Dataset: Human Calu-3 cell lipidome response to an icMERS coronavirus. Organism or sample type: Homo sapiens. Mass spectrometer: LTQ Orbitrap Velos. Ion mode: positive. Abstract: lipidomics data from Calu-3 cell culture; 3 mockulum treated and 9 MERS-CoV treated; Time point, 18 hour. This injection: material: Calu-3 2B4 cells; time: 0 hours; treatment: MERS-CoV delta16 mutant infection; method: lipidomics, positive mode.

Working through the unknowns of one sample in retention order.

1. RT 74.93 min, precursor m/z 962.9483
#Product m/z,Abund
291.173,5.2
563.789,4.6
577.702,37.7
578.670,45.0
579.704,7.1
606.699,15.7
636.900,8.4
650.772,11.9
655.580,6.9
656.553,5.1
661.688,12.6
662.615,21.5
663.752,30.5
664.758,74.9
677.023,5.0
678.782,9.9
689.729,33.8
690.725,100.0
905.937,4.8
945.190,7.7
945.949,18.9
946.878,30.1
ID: Best ion formula, uncertain: C62H124NO5+. A better scan would help confirm this.

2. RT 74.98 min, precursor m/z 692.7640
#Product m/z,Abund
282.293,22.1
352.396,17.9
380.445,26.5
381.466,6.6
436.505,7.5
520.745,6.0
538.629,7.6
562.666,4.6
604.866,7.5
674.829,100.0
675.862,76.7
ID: Reads as inorganic or metal-containing ion. Estimated probability 0.65.

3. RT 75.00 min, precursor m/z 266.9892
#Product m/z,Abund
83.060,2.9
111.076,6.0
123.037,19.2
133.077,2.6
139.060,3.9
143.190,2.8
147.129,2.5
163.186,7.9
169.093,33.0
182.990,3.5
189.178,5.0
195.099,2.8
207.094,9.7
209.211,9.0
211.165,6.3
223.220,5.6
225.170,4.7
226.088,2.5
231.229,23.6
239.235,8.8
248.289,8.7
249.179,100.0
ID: Reads as inorganic or metal-containing ion. A better scan would help confirm this. Estimated probability 0.78.

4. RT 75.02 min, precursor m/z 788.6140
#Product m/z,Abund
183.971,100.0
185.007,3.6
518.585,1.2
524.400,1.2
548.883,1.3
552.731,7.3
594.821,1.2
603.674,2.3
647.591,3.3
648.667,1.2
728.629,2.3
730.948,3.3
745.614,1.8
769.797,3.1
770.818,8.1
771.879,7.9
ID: Best ion formula, uncertain: C44H87NO8P+. A better scan would help confirm this. Some main peaks are unassigned, so the spectrum may be mixed.

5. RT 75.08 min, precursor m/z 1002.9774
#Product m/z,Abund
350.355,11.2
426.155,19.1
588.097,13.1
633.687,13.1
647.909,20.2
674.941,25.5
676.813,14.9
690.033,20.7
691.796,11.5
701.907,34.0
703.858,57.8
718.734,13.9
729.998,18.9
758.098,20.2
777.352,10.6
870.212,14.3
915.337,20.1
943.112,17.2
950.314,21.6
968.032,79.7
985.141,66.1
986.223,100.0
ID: Best ion formula, uncertain: C65H128NO5+. A better scan would help confirm this. Some main peaks are unassigned, so the spectrum may be mixed.

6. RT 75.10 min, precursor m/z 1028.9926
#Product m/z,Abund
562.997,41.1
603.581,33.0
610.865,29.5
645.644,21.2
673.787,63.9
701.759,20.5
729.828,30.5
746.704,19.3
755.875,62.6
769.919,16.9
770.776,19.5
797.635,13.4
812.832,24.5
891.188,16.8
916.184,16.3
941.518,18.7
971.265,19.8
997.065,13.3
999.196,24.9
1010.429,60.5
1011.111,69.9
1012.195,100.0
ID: Best ion formula, uncertain: C67H130NO5+.

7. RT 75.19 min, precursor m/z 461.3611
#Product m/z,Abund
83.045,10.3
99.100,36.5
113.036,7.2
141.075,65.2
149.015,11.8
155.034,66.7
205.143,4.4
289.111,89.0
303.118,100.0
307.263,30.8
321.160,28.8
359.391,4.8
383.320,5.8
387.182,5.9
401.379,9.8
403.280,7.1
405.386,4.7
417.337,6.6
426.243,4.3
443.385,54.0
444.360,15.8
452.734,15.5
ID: Best ion formula, uncertain: C29H49O4+. A better scan would help confirm this. Some main peaks are unassigned, so the spectrum may be mixed.

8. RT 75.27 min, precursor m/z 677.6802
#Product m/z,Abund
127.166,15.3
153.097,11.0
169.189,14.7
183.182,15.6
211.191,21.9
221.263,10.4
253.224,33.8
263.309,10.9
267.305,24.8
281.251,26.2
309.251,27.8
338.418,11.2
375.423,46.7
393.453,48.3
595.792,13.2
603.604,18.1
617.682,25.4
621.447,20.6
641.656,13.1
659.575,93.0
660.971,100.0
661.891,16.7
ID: Best ion formula, uncertain: C45H89O3+. A better scan would help confirm this.

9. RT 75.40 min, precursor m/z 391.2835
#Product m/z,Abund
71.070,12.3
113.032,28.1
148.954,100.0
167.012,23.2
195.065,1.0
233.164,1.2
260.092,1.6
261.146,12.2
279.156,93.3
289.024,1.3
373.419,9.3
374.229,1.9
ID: Best ion formula, uncertain: C24H39O4+. A better scan would help confirm this. Some main peaks are unassigned, so the spectrum may be mixed.

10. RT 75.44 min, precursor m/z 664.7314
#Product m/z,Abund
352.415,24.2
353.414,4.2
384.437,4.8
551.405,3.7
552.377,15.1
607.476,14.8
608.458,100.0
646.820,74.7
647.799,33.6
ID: Reads as inorganic or metal-containing ion. A better scan would help confirm this. Estimated probability 0.78.

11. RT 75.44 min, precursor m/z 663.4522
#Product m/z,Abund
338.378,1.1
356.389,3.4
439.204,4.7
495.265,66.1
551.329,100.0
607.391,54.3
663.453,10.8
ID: [M+H]+ of C42H63O4P; best candidate, uncertain: Tris(2,4-di-tert-butylphenyl)phosphate, CC(C)(C)c1ccc(OP(=O)(Oc2ccc(C(C)(C)C)cc2C(C)(C)C)Oc2ccc(C(C)(C)C)cc2C(C)(C)C)c(C(C)(C)C)c1. Estimated probability 0.54.
Fragment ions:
439.204: C26H32O4P+
495.265: C30H40O4P+ (loss of C12H24)
551.329: C34H48O4P+ (loss of C8H16)
607.391: C38H56O4P+ (loss of C4H8)
663.453: C42H64O4P+ precursor
Possible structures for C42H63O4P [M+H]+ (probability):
Tris(2,4-di-tert-butylphenyl)phosphate, CC(C)(C)c1ccc(OP(=O)(Oc2ccc(C(C)(C)C)cc2C(C)(C)C)Oc2ccc(C(C)(C)C)cc2C(C)(C)C)c(C(C)(C)C)c1 (54%)
tris(3,5-ditert-butylphenyl) phosphate, CC(C)(C)c1cc(OP(=O)(Oc2cc(C(C)(C)C)cc(C(C)(C)C)c2)Oc2cc(C(C)(C)C)cc(C(C)(C)C)c2)cc(C(C)(C)C)c1 (4%)
not listed (42%)

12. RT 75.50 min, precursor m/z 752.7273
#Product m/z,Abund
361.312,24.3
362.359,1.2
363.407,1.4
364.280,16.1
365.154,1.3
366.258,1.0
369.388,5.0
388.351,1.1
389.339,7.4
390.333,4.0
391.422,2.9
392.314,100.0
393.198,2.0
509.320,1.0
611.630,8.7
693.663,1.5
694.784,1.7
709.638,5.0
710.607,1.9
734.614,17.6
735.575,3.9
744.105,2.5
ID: Best ion formula, uncertain: C51H94NO2+. Some main peaks are unassigned, so the spectrum may be mixed.

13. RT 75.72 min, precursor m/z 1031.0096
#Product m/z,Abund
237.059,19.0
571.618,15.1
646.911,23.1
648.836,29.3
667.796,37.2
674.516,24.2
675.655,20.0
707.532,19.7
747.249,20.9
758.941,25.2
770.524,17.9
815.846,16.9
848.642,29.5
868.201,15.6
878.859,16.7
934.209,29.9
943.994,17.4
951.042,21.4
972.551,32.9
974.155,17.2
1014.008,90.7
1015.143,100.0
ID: Best ion formula, uncertain: C67H132NO5+. A better scan would help confirm this. Some main peaks are unassigned, so the spectrum may be mixed.

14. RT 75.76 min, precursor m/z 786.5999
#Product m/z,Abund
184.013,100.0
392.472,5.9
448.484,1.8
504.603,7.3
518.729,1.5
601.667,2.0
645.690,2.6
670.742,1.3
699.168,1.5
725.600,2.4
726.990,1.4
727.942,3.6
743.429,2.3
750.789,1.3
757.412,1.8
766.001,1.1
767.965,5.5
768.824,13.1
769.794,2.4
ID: Best ion formula, uncertain: C44H85NO8P+. Class: Glycerophospholipids. Estimated probability 0.70.

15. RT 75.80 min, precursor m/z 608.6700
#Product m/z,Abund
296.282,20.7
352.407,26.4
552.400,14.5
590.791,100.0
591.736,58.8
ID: Best ion formula, uncertain: C41H86NO+.
